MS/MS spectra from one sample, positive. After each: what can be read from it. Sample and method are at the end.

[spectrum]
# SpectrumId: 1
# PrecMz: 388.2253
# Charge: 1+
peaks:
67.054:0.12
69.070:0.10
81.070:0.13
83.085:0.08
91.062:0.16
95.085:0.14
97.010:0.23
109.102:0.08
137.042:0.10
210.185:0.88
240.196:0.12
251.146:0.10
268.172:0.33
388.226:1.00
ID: By mass alone: 109.102 C8H13+, 95.085 C7H11+, 83.085 C6H11+, 81.070 C6H9+, 69.070 C5H9+, 67.054 C5H7+. Tentative formulas, best first: C18H34N3O4S+, score 0.12. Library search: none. tR 313 s.

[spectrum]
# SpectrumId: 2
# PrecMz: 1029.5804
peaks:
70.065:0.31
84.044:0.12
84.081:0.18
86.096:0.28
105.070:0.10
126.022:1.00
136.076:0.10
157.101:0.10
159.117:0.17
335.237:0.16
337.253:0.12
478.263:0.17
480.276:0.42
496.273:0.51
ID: By mass alone: 159.117 C12H15+, 157.101 C12H13+, 136.076 C8H10NO+, 105.070 C8H9+, 86.096 C5H12N+, 84.081 C5H10N+, 84.044 C4H6NO+, 70.065 C4H8N+. Often a marker: 86.096 (leucine or isoleucine immonium), 84.081 (lysine or pipecolate immonium), 70.065 (proline immonium); isomers are possible. No formula scored well. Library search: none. tR 312 s.

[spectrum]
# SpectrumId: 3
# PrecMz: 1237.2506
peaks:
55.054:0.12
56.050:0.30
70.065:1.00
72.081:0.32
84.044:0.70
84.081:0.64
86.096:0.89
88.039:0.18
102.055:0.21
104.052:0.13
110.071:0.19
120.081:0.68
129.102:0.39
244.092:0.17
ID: By mass alone: 129.102 C6H13N2O+, 120.081 C8H10N+, 110.071 C5H8N3+, 102.055 C4H8NO2+, 88.039 C3H6NO2+, 86.096 C5H12N+, 84.081 C5H10N+, 84.044 C4H6NO+, 72.081 C4H10N+, 70.065 C4H8N+, 56.050 C3H6N+, 55.054 C4H7+. Often a marker: 120.081 (phenylalanine immonium), 110.071 (histidine immonium), 86.096 (leucine or isoleucine immonium); isomers are possible. No formula scored well. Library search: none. tR 311 s.

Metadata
Sample origin: Mus musculus
MS platform: Q Exactive
Preparation in this study: Tissue and feces homogenized in PBS, extracted with cold 70% methanol, diluted 1:1 with internal standard; C18 UPLC (12 min gradient), Q Exactive positive mode data-dependent MS/MS.
Run details: extract: 70% methanol; genotype: wild type; material: ileum
Title: BAAT knockout mouse metabolome
